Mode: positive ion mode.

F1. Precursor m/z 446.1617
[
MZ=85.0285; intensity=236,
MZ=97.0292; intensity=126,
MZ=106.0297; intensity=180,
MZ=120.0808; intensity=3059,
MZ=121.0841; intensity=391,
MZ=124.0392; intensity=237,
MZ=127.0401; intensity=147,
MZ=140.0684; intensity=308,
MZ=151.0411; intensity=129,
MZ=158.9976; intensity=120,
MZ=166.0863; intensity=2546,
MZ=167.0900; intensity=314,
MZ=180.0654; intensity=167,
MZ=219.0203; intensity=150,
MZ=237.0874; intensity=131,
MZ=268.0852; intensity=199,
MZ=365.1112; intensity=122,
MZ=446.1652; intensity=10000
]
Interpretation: Low-mass fragments fit 120.0808 C8H10N+, 85.0285 C4H5O2+. No confident formula. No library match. It comes off at 33 s.

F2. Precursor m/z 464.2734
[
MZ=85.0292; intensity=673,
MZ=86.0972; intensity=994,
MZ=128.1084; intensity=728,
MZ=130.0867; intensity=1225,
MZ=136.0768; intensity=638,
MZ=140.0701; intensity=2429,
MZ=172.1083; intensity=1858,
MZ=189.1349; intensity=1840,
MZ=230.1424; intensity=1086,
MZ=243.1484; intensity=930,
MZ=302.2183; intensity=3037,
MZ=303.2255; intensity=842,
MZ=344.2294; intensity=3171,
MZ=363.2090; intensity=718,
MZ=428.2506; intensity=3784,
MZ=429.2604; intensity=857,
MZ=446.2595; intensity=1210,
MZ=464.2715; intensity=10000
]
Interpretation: Mass differences fit 2 H2O to 428.2506. Low-mass fragments fit 136.0768 C8H10NO+, 86.0972 C5H12N+, 85.0292 C4H5O2+. No confident formula. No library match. It comes off at 35 s.

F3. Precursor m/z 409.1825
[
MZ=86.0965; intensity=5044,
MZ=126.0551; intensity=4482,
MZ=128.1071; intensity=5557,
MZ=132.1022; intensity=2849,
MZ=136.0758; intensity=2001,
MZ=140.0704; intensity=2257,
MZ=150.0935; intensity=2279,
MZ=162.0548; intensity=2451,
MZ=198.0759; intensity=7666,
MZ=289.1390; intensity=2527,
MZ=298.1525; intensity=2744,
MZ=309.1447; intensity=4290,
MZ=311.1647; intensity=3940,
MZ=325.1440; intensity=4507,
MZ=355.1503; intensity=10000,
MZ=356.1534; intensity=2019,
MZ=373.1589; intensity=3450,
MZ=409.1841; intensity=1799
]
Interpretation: Tentative composition C16H29N2O10+. It comes off at 36 s.
Ranked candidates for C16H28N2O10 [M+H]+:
- N-(1-deoxyfructos-1-yl)-isoleucyl-aspartate, CCC(C)C(NCC1(O)OCC(O)C(O)C1O)C(=O)NC(CC(=O)O)C(=O)O, p=0.40
- something else, p=0.60
Fragment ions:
- 86.0965 = C5H12N+
- 126.0551 = C6H8NO2+
- 128.1071 = C7H14NO+
- 132.1022 = C6H14NO2+
- 136.0758 = C8H10NO+
- 140.0704 = C7H10NO2+
- 162.0548 = C9H8NO2+
- 198.0759 = C9H12NO4+
- 289.1390 = C12H21N2O6+
- 298.1525 = C14H22N2O5+•
- 309.1447 = C15H21N2O5+
- 355.1503 = C16H23N2O7+ (loss of 3 H2O)
- 373.1589 = C16H25N2O8+ (loss of 2 H2O)
- 409.1841 = precursor

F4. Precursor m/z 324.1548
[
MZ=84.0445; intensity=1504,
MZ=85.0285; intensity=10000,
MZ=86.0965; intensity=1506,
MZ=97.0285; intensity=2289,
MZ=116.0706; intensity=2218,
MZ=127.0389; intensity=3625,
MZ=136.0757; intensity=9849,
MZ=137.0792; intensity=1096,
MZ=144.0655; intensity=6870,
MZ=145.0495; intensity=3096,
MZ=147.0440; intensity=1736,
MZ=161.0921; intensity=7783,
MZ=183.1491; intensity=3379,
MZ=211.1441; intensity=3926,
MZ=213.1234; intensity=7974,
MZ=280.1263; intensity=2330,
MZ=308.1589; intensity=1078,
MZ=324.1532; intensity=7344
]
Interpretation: Ranked ion formulas (unconfirmed): C15H22N3O5+ 0.79. Top candidate: [M+H]+ of C15H21N3O5. Assuming C15H22N3O5+: peaks explained: 213.1234 C10H17N2O3+, 211.1441 C11H19N2O2+, 183.1491 C10H19N2O+, 161.0921 C6H13N2O3+, 147.0440 C9H7O2+, 145.0495 C6H9O4+, 144.0655 C6H10NO3+, 136.0757 C8H10NO+, 127.0389 C6H7O3+, 116.0706 C5H10NO2+, 97.0285 C5H5O2+, 86.0965 C5H12N+, 85.0285 C4H5O2+, 84.0445 C4H6NO+. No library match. It comes off at 39 s.

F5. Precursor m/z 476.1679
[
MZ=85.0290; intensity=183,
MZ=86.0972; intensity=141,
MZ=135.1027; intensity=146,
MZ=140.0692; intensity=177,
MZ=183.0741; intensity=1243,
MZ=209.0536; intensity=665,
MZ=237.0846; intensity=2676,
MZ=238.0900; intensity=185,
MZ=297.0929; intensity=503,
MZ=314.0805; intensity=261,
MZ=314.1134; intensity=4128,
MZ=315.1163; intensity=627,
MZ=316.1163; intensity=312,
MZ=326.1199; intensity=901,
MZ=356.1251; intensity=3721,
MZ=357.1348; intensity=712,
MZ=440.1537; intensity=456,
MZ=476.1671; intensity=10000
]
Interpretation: Mass differences fit C6H10O5 to 314.1134. Ranked ion formulas (unconfirmed): C25H27NNaO7+ 0.33; C20H31NO10P+ 0.13. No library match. It comes off at 39 s.

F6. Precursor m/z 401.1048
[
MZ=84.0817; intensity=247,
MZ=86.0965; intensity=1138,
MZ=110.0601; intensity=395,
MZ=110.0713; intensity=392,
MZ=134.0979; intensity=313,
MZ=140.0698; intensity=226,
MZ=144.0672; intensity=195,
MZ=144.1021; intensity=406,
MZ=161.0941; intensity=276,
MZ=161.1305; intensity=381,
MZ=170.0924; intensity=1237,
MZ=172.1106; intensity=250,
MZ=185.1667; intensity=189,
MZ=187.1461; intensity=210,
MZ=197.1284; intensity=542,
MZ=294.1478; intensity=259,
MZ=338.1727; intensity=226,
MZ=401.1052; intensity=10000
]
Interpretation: Low-mass fragments fit 86.0965 C5H12N+, 84.0817 C5H10N+. No confident formula. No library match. It comes off at 39 s.

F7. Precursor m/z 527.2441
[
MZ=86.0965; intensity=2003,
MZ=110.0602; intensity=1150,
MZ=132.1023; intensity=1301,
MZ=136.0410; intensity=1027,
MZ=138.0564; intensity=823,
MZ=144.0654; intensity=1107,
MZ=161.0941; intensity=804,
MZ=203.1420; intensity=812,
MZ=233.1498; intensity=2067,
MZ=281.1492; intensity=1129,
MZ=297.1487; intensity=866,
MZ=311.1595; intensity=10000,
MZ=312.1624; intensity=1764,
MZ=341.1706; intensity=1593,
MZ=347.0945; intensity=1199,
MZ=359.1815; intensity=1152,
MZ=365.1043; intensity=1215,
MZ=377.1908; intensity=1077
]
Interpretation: Low-mass fragments fit 144.0654 C6H10NO3+, 86.0965 C5H12N+. No confident formula. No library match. It comes off at 40 s.

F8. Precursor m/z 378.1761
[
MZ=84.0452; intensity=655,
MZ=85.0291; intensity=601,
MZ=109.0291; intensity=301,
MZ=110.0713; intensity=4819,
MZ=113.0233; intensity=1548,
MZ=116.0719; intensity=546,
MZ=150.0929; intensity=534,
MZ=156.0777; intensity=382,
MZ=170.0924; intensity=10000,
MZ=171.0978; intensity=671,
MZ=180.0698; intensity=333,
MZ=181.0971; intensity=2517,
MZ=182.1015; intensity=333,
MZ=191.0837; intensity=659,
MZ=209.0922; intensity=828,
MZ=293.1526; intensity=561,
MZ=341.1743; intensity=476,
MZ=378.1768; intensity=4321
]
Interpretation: Tentative composition C16H28NO9+. This ion alone may not settle the call. It comes off at 40 s.

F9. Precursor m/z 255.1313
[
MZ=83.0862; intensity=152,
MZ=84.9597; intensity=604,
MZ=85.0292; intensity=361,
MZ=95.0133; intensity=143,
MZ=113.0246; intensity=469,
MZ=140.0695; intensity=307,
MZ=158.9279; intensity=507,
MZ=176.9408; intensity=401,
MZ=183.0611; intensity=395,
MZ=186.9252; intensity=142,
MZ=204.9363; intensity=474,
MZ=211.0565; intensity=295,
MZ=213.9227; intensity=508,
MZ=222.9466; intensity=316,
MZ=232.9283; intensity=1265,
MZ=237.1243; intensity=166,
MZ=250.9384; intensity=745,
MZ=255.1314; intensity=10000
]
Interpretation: The ion is C10H20N2NaO4+. This ion alone may not settle the call. It comes off at 41 s.

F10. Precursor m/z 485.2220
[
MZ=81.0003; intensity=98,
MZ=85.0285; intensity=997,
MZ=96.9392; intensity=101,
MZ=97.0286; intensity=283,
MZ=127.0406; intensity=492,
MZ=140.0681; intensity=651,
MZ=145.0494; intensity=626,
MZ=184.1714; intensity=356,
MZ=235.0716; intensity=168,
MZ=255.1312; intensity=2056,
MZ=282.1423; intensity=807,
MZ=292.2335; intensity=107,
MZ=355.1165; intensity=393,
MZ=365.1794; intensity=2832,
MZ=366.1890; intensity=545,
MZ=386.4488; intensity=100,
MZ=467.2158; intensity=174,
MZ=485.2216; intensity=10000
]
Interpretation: Mass differences fit C8H13NO5 to 282.1423. Low-mass fragments fit 85.0285 C4H5O2+. No confident formula. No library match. It comes off at 44 s.

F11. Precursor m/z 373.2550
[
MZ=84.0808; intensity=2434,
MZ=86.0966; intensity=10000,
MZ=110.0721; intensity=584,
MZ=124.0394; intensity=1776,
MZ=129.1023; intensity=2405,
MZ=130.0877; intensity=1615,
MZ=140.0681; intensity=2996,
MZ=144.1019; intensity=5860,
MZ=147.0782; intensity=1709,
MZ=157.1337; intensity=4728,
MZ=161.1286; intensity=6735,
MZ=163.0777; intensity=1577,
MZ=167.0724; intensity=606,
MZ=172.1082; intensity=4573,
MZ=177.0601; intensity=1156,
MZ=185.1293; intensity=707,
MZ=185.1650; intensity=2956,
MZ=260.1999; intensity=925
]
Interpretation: Low-mass fragments fit 86.0966 C5H12N+, 84.0808 C5H10N+. No confident formula. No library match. It comes off at 46 s.

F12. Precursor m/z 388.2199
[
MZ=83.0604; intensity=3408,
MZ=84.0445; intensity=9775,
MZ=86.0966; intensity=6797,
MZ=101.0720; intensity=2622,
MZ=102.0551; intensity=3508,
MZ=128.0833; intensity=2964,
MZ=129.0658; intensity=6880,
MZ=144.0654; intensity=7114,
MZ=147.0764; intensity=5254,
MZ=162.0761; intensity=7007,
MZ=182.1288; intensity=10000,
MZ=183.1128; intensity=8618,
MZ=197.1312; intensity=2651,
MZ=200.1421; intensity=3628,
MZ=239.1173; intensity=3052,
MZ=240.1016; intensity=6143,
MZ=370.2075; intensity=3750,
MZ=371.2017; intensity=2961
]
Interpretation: Likely formula C16H29N5O6 ([M+H]+, ion C16H30N5O6+). A better scan would help confirm this. It comes off at 51 s.
Fragment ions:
- 83.0604 = C4H7N2+
- 84.0445 = C4H6NO+
- 86.0966 = C5H12N+
- 101.0720 = C4H9N2O+
- 102.0551 = C4H8NO2+
- 129.0658 = C5H9N2O2+
- 144.0654 = C6H10NO3+
- 147.0764 = C5H11N2O3+
- 162.0761 = C6H12NO4+
- 182.1288 = C9H16N3O+
- 183.1128 = C9H15N2O2+
- 200.1421 = C14H18N+
- 239.1173 = C15H15N2O+
- 370.2075 = C16H28N5O5+ (loss of H2O)

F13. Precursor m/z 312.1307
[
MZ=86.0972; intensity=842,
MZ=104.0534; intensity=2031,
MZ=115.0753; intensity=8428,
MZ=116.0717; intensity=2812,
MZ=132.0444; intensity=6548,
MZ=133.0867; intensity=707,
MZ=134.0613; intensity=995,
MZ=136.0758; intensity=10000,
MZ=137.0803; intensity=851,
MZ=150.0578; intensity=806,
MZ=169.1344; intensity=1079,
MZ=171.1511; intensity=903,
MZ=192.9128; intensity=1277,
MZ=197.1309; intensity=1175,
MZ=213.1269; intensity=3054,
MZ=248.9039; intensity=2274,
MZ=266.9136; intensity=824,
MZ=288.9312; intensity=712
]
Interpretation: Tentative composition C11H22NO9+. The call may need more than this one scan. It comes off at 55 s.
Fragment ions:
- 115.0753 = C6H11O2+
- 133.0867 = C6H13O3+

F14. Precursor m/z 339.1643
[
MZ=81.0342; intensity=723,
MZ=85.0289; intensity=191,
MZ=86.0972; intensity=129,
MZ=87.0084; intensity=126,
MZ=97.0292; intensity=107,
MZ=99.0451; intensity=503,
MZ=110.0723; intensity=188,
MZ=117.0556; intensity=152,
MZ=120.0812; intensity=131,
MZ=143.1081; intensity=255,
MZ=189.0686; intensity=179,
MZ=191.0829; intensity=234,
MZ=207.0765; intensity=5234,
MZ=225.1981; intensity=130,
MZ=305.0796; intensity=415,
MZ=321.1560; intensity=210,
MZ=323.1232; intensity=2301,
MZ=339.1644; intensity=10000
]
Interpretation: Low-mass fragments fit 99.0451 C5H7O2+, 81.0342 C5H5O+. No confident formula. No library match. It comes off at 55 s.

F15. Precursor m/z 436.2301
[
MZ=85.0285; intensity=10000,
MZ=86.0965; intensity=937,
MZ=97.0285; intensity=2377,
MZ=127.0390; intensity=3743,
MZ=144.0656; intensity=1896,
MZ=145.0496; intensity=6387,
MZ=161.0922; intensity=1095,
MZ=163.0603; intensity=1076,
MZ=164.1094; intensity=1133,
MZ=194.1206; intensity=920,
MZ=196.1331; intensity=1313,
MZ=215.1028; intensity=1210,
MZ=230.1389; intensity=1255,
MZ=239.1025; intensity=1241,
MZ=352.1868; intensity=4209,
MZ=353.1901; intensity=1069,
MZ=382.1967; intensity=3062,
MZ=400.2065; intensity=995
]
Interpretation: Likely formula C18H33N3O9 ([M+H]+, ion C18H34N3O9+). A better scan would help confirm this. It comes off at 60 s.
Fragment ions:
- 85.0285 = C4H5O2+
- 86.0965 = C5H12N+
- 97.0285 = C5H5O2+
- 127.0390 = C6H7O3+
- 144.0656 = C6H10NO3+
- 145.0496 = C6H9O4+
- 161.0922 = C6H13N2O3+
- 163.0603 = C6H11O5+
- 196.1331 = C11H18NO2+
- 215.1028 = C9H15N2O4+
- 230.1389 = C11H20NO4+
- 239.1025 = C11H15N2O4+
- 352.1868 = C17H26N3O5+ (loss of CH8O4)
- 382.1967 = C18H28N3O6+ (loss of 3 H2O)
- 400.2065 = C18H30N3O7+ (loss of 2 H2O)

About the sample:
Sample origin: Zea mays
MS platform: Q-Exactive
Study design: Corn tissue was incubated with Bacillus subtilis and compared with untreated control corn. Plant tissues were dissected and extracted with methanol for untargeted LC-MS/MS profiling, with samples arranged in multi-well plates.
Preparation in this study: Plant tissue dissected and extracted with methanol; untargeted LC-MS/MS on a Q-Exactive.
Material: corn plant tissue
Treatment: untreated control
Extract: methanol
Data set: Corn-Bacillus Interaction V
MassIVE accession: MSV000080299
